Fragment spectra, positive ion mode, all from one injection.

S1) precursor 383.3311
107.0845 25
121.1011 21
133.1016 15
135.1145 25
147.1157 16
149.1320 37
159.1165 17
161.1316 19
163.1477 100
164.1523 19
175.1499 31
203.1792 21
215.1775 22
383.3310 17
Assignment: The ion is C27H43O+. This scan alone may not settle the call. It comes off at 7.3 min.

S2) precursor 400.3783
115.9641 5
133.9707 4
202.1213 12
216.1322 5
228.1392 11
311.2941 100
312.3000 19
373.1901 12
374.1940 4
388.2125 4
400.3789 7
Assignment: The ion is C24H50NO3+. This scan alone may not settle the call. It comes off at 7.6 min.

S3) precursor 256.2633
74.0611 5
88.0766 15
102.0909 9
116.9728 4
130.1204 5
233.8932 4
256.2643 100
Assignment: The ion is C16H34NO+. This scan alone may not settle the call. It comes off at 7.8 min.

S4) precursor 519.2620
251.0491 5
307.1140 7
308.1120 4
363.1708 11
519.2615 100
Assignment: Best ion formula, uncertain: C32H36N2NaO3+. Another ion of the same compound would help confirm this. It comes off at 8.3 min.

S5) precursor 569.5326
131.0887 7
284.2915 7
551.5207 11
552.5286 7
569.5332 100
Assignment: Reads as inorganic or metal-containing ion. This scan alone may not settle the call. It comes off at 8.4 min.

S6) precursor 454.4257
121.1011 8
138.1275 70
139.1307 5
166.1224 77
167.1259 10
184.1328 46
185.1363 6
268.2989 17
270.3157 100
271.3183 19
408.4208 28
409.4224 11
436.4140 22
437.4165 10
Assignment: Tentatively 10-(octadecylamino)-10-oxodecanoic acid, CCCCCCCCCCCCCCCCCCNC(=O)CCCCCCCCC(=O)O or a related isomer (C28H55NO3, [M+H]+). Likely class: Fatty Acyls. It comes off at 9.2 min.
Possible structures for C28H55NO3 [M+H]+ (probability): 10-(octadecylamino)-10-oxodecanoic acid, CCCCCCCCCCCCCCCCCCNC(=O)CCCCCCCCC(=O)O: 69% | other: 31%

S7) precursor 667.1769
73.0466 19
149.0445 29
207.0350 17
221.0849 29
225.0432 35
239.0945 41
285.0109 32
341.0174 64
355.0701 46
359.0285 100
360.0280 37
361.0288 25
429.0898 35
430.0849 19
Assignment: Reads as siloxane background ion. It comes off at 9.5 min.

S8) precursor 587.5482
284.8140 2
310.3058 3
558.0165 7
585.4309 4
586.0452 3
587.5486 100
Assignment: The ion is C36H72N2NaO2+. Another ion of the same compound would help confirm this. It comes off at 9.7 min.

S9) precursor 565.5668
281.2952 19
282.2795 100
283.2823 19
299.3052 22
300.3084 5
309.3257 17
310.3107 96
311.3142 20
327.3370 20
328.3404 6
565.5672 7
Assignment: [M+H]+ of C36H72N2O2; probably N-[2-(hexadecanoylamino)ethyl]octadecanamide, CCCCCCCCCCCCCCCCCC(=O)NCCNC(=O)CCCCCCCCCCCCCCC or a near isomer. Likely class: Fatty Acyls. It comes off at 9.8 min.
Possible structures for C36H72N2O2 [M+H]+ (probability): N-[2-(hexadecanoylamino)ethyl]octadecanamide, CCCCCCCCCCCCCCCCCC(=O)NCCNC(=O)CCCCCCCCCCCCCCC: 73% | other: 27%

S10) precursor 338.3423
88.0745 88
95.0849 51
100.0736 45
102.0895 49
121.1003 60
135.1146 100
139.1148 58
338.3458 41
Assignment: The ion is C22H44NO+. This scan alone may not settle the call. Some main peaks are unassigned, so the spectrum may be mixed. It comes off at 9.8 min.

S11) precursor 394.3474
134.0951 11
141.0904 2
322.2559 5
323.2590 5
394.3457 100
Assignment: The ion is C28H44N+. This scan alone may not settle the call. It comes off at 9.9 min.

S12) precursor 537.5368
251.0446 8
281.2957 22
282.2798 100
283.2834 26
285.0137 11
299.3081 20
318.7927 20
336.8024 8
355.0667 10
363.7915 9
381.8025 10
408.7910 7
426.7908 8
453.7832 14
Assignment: Tentatively N-[2-(hexadecanoylamino)ethyl]hexadecanamide, CCCCCCCCCCCCCCCC(=O)NCCNC(=O)CCCCCCCCCCCCCCC or a related isomer (C34H68N2O2, [M+H]+). Likely class: Fatty Acyls. This scan alone may not settle the call. It comes off at 10.2 min.
Possible structures for C34H68N2O2 [M+H]+ (probability): N-[2-(hexadecanoylamino)ethyl]hexadecanamide, CCCCCCCCCCCCCCCC(=O)NCCNC(=O)CCCCCCCCCCCCCCC: 66% | other: 34%

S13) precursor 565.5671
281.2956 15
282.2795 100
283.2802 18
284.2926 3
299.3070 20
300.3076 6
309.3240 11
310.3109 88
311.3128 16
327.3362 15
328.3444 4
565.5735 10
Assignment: [M+H]+ of C36H72N2O2; probably N-[2-(hexadecanoylamino)ethyl]octadecanamide, CCCCCCCCCCCCCCCCCC(=O)NCCNC(=O)CCCCCCCCCCCCCCC or a near isomer. Likely class: Fatty Acyls. It comes off at 10.3 min.
Possible structures for C36H72N2O2 [M+H]+ (probability): N-[2-(hexadecanoylamino)ethyl]octadecanamide, CCCCCCCCCCCCCCCCCC(=O)NCCNC(=O)CCCCCCCCCCCCCCC: 73% | other: 27%

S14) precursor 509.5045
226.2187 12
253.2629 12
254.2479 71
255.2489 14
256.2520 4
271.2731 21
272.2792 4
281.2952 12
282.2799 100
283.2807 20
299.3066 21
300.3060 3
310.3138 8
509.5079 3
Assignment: Tentatively N-[2-(tetradecanoylamino)ethyl]hexadecanamide, CCCCCCCCCCCCCCCC(=O)NCCNC(=O)CCCCCCCCCCCCC or a related isomer (C32H64N2O2, [M+H]+). Likely class: Fatty Acyls. It comes off at 10.6 min.
Possible structures for C32H64N2O2 [M+H]+ (probability): N-[2-(tetradecanoylamino)ethyl]hexadecanamide, CCCCCCCCCCCCCCCC(=O)NCCNC(=O)CCCCCCCCCCCCC: 50% | other: 50%

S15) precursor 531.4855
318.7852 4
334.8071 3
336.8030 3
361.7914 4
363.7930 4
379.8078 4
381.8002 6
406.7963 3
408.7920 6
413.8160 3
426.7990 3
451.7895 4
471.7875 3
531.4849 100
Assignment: The ion is C32H64N2NaO2+. Another ion of the same compound would help confirm this. It comes off at 10.6 min.

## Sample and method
Species: Acinonyx jubatus
MS platform: maXis
Study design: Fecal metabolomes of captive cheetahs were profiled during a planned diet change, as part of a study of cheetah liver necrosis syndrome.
Treatment: beef-only diet
Extract: 50% methanol
Method: C18 UHPLC, maXis Q-TOF, positive mode
Material: feces
Study: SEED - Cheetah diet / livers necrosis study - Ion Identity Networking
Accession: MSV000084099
